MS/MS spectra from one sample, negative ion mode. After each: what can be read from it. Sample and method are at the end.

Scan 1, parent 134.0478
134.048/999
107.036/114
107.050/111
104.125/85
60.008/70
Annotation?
Precursor loses HCN to 107.036. Ion formula C5H4N5-; adduct and structure open. It comes off at 8.9 min. Collision energy 40.

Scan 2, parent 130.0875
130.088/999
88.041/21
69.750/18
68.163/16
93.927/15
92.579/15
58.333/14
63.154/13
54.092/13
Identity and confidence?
Precursor loses C3H6 to 88.041. Ion formula C6H12NO2-; adduct and structure open. A better scan would help confirm this. It comes off at 9.0 min. Collision energy 40.

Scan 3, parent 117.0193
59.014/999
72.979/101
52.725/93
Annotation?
Ion formula C4H5O4-; adduct and structure open. A better scan would help confirm this. It comes off at 9.0 min. Collision energy 40.

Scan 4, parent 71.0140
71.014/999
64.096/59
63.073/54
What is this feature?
Ion formula C3H3O2-; adduct and structure open. Possibly formed in the source. It comes off at 9.1 min. Collision energy 40.

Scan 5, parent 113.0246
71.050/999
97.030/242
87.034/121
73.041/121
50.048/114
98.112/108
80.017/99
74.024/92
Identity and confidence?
Ion formula C5H5O3-; adduct and structure open. Some main peaks are unassigned, so the spectrum may be mixed. It comes off at 9.1 min. Collision energy 40.

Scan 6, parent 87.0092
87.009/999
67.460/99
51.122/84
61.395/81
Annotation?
Ion formula C3H3O3-; adduct and structure open. A better scan would help confirm this. It comes off at 9.1 min. Collision energy 40.

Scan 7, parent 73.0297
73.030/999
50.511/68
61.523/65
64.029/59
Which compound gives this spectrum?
Best ion formula, uncertain: C3H5O2-. A better scan would help confirm this. It comes off at 9.1 min. Collision energy 40.

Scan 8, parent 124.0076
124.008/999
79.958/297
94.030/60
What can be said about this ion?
[M-H]- of C2H7NO3S; best candidate, uncertain: Taurine, NCCS(=O)(=O)O. It comes off at 9.1 min. Collision energy 40.
Structure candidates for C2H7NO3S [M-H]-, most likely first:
- Taurine, NCCS(=O)(=O)O: 0.68
- dimethylsulfamic acid, CN(C)S(=O)(=O)O: 0.07
- other: 0.25

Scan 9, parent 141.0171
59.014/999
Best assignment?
Best ion formula, uncertain: C4H6NaO4-. Another ion of the same compound would help confirm this. It comes off at 9.1 min. Collision energy 40.

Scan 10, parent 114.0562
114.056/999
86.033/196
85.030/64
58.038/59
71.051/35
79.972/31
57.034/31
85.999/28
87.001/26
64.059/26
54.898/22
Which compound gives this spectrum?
Precursor loses HNCO to 71.051. Best ion formula, uncertain: C5H8NO2-. A better scan would help confirm this. It comes off at 9.2 min. Collision energy 40.

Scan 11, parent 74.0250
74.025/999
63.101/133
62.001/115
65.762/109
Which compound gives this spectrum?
Ion formula C2H4NO2-; adduct and structure open. Possibly formed in the source. It comes off at 9.2 min. Collision energy 40.

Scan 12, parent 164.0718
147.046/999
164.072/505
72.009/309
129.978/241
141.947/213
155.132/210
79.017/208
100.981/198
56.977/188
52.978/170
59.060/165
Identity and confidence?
Precursor loses NH3 to 147.046. [M-H]- of C9H11NO2; best candidate, uncertain: Phenylalanine, NC(Cc1ccccc1)C(=O)O. It comes off at 9.2 min. Collision energy 40.

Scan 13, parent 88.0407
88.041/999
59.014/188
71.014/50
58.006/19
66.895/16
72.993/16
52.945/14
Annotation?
Precursor loses NH3 to 71.014. Likely formula C3H7NO2 ([M-H]-, ion C3H6NO2-). A better scan would help confirm this. It comes off at 9.2 min. Collision energy 40.
Structure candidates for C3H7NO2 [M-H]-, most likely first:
- beta-Alanine, NCCC(=O)O: 0.43
- Alanine, CC(N)C(=O)O: 0.05
- other: 0.52

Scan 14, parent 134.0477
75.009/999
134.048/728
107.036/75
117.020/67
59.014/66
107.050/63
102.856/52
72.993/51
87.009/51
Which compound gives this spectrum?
Ion formula C5H4N5-; adduct and structure open. Some main peaks are unassigned, so the spectrum may be mixed. It comes off at 9.3 min. Collision energy 40.

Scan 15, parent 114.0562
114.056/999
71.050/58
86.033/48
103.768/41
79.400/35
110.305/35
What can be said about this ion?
Precursor loses HNCO to 71.050. Ion formula C5H8NO2-; adduct and structure open. A better scan would help confirm this. It comes off at 9.3 min. Collision energy 40.

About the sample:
Species: Mus musculus
Mass spectrometer: Thermo Q Exactive Plus Orbitrap
Study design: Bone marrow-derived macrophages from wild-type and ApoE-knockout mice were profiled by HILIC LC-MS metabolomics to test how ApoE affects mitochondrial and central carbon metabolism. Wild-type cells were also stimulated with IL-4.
Treatment: untreated
Material: bone marrow-derived macrophages
Genotype: wild type
Sample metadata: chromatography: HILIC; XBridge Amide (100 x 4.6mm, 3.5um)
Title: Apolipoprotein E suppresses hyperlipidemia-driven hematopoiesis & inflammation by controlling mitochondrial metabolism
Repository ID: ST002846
